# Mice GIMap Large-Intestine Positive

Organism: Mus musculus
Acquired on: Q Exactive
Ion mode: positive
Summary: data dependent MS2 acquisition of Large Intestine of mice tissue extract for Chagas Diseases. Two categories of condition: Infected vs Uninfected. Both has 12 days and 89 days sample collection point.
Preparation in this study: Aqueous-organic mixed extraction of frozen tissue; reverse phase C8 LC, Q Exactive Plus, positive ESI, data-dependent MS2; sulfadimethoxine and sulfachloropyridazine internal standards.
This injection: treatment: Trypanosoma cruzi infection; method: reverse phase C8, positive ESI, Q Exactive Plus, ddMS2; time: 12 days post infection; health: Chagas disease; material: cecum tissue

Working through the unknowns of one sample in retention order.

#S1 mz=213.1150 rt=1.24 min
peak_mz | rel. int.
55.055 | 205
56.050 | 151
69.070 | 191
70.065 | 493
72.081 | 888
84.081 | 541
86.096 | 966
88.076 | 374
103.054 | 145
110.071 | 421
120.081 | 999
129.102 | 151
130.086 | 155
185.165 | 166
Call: Fragments with one fitting formula: 120.081 C8H10N+, 110.071 C5H8N3+, 86.096 C5H12N+, 84.081 C5H10N+, 72.081 C4H10N+, 70.065 C4H8N+, 69.070 C5H9+, 56.050 C3H6N+, 55.055 C4H7+. Commonly read as 120.081 (phenylalanine immonium), 110.071 (histidine immonium), 86.096 (leucine or isoleucine immonium), though other structures fit. Tentative formulas, best first: C11H18ClN2+ (67% of fragment height). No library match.

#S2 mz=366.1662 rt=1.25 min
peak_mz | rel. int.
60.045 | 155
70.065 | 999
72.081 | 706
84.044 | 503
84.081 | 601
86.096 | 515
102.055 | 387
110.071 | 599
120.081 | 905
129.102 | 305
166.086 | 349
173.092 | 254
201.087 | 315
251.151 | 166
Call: Likely formula C17H23N3O6 ([M+H]+, ion C17H24N3O6+). Estimated probability 0.98.
Assigned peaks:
  m/z 60.045 C2H6NO+
  m/z 70.065 C4H8N+
  m/z 72.081 C4H10N+
  m/z 84.044 C4H6NO+
  m/z 84.081 C5H10N+
  m/z 86.096 C5H12N+
  m/z 102.055 C4H8NO2+
  m/z 110.071 C5H8N3+
  m/z 120.081 C8H10N+
  m/z 129.102 C6H13N2O+
  m/z 166.086 C9H12NO2+
  m/z 173.092 C7H13N2O3+
  m/z 201.087 C8H13N2O4+
  m/z 251.151 C14H21NO3+•
Chance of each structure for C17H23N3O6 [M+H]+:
  Ala-Phe-Glu, CC(N)C(=O)NC(Cc1ccccc1)C(=O)NC(CCC(=O)O)C(=O)O 8%
  Ala-Glu-Phe, CC(N)C(=O)NC(CCC(=O)O)C(=O)NC(Cc1ccccc1)C(=O)O 6%
  none of these 86%

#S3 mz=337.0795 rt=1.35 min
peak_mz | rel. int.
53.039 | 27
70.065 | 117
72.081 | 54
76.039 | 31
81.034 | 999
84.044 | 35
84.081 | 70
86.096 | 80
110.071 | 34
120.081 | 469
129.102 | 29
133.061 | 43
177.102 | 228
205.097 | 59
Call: [M+H]+ of C11H17N2O8P; best candidate, uncertain: COP(=O)(O)OC1CC(n2cc(C)c(=O)[nH]c2=O)OC1CO. Estimated probability 0.51.
Assigned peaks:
  m/z 70.065 C4H8N+
  m/z 72.081 C4H10N+
  m/z 81.034 C5H5O+
  m/z 84.081 C5H10N+
  m/z 86.096 C5H12N+
  m/z 120.081 C8H10N+
  m/z 133.061 C4H9N2O3+
  m/z 177.102 C10H13N2O+
Chance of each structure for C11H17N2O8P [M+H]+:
  COP(=O)(O)OC1CC(n2cc(C)c(=O)[nH]c2=O)OC1CO 51%
  Cc1cn(C2CC(O)C(C)(OCP(=O)(O)O)O2)c(=O)[nH]c1=O 6%
  COP(=O)(O)OCC1OC(n2cc(C)c(=O)[nH]c2=O)CC1O 5%
  none of these 38%

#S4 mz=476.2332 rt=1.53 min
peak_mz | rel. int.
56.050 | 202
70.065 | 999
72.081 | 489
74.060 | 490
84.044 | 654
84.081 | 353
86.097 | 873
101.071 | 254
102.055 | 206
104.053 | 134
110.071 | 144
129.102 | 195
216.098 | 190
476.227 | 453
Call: Likely formula C19H33N5O9 ([M+H]+, ion C19H34N5O9+). Estimated probability 0.88.
Assigned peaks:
  m/z 56.050 C3H6N+
  m/z 70.065 C4H8N+
  m/z 72.081 C4H10N+
  m/z 74.060 C3H8NO+
  m/z 84.044 C4H6NO+
  m/z 84.081 C5H10N+
  m/z 86.097 C5H12N+
  m/z 101.071 C4H9N2O+
  m/z 102.055 C4H8NO2+
  m/z 110.071 C5H8N3+
  m/z 129.102 C6H13N2O+
  m/z 216.098 C8H14N3O4+

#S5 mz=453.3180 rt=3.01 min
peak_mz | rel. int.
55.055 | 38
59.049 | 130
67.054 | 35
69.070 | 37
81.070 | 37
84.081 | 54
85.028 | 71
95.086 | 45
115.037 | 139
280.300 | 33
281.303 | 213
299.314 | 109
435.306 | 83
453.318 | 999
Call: Fragments with one fitting formula: 95.086 C7H11+, 85.028 C4H5O2+, 84.081 C5H10N+, 81.070 C6H9+, 69.070 C5H9+, 67.054 C5H7+, 59.049 C3H7O+, 55.055 C4H7+. Commonly read as 84.081 (lysine or pipecolate immonium), though other structures fit. No confident formula. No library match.

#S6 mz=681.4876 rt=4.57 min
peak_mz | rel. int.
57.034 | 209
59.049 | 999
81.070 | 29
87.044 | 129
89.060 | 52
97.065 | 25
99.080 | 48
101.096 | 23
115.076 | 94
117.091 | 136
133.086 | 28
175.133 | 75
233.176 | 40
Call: Tentative formulas, best first: C46H65O4+ (91% of fragment height). The first would be C46H64O4 as [M+H]+. If C46H65O4+: assigned ions: 233.176 C12H25O4+, 175.133 C9H19O3+, 117.091 C6H13O2+, 115.076 C6H11O2+, 99.080 C6H11O+, 87.044 C4H7O2+, 59.049 C3H7O+, 57.034 C3H5O+. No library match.

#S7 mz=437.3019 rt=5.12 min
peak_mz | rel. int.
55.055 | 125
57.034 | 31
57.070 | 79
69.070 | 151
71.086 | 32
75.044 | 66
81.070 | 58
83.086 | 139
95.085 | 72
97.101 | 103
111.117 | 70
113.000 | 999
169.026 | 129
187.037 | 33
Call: Likely formula C22H45O6P ([M+H]+, ion C22H46O6P+). Estimated probability 0.82.
Assigned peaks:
  m/z 55.055 C4H7+
  m/z 57.070 C4H9+
  m/z 69.070 C5H9+
  m/z 75.044 C3H7O2+
  m/z 81.070 C6H9+
  m/z 83.086 C6H11+
  m/z 95.085 C7H11+
  m/z 97.101 C7H13+
  m/z 111.117 C8H15+
  m/z 113.000 CH6O4P+
  m/z 169.026 C4H10O5P+
Chance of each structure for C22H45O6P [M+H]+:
  CCCCCCCCC=CCCCCCCCCOCC(O)COP(=O)(O)OC (in silico) 18%
  none of these 82%

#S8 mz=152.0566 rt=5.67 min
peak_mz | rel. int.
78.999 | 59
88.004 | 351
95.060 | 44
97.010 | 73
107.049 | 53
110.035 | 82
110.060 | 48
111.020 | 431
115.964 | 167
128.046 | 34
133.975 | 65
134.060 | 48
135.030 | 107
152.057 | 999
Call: Best ion formula, uncertain: C5H6N5O+. The call may need more than this one scan.

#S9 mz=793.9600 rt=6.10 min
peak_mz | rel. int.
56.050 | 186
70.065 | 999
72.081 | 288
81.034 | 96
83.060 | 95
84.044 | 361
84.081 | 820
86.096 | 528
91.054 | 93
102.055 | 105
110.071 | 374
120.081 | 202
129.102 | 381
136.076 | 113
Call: Fragments with one fitting formula: 136.076 C8H10NO+, 129.102 C6H13N2O+, 120.081 C8H10N+, 110.071 C5H8N3+, 102.055 C4H8NO2+, 91.054 C7H7+, 86.096 C5H12N+, 84.081 C5H10N+, 84.044 C4H6NO+, 83.060 C4H7N2+, 81.034 C5H5O+, 72.081 C4H10N+, 70.065 C4H8N+, 56.050 C3H6N+. Commonly read as 120.081 (phenylalanine immonium), 110.071 (histidine immonium), 86.096 (leucine or isoleucine immonium), though other structures fit. No confident formula. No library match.
